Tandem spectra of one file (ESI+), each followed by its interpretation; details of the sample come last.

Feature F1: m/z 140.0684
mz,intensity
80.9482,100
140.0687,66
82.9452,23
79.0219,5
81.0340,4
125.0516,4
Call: Best ion formula, uncertain: C5H11NNaO2+. This ion alone may not settle the call. Some main peaks are unassigned, so the spectrum may be mixed. Observed at 0.3 min.

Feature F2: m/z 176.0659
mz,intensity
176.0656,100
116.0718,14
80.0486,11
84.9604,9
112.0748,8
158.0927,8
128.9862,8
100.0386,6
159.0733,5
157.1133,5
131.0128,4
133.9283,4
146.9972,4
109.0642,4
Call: By mass alone: 100.0386 C4H6NO2+. Observed at 0.4 min.

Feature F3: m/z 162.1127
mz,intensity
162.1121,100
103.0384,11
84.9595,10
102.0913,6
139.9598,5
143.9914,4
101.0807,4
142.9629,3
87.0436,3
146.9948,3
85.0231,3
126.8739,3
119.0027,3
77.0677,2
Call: Neutral losses: C3H9N to 103.0384, C2H4O2 to 102.0913. Fragments: 103.0384 C4H7O3+, 102.0913 C5H12NO+, 87.0436 C4H7O2+. The ion is C7H16NO3+. Observed at 0.5 min.

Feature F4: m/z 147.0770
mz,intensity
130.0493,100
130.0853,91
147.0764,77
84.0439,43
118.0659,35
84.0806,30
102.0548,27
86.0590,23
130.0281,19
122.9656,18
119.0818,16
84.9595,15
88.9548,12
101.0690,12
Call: Neutral losses: NH3 to 130.0493, CO to 119.0818, CH3NO to 102.0548. The ion is C5H11N2O3+. A better scan would help confirm this. Observed at 0.5 min.

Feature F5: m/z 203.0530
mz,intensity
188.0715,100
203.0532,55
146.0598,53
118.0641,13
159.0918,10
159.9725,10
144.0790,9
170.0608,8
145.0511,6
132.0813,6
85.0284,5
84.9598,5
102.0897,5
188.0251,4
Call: Reads as calcium adduct ion (CaC6H15N2OS+). Confidence 0.57. Observed at 0.6 min.

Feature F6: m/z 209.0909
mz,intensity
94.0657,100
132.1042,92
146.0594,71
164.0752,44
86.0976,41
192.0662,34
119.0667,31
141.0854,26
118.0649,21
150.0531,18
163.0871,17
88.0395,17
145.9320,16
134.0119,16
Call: Best ion formula, uncertain: C10H13N2O3+. A better scan would help confirm this. Observed at 0.7 min.

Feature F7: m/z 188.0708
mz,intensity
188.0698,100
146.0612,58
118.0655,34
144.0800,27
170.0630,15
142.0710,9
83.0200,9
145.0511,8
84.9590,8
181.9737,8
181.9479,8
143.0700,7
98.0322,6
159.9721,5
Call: Neutral losses: C2H2O to 146.0612, CO2 to 144.0800. The ion is C11H10NO2+. Observed at 0.7 min.

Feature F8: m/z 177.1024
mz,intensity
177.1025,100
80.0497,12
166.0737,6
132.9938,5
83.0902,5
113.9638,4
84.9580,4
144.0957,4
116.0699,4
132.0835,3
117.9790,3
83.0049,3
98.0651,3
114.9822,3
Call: Likely formula C10H12N2O ([M+H]+, ion C10H13N2O+). Observed at 0.7 min.

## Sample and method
Species: Homo sapiens
Instrument: maXis 4G
Preparation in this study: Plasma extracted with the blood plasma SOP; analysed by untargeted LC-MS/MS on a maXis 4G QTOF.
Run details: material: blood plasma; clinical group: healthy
Dataset: Nobel twin study blood plasma
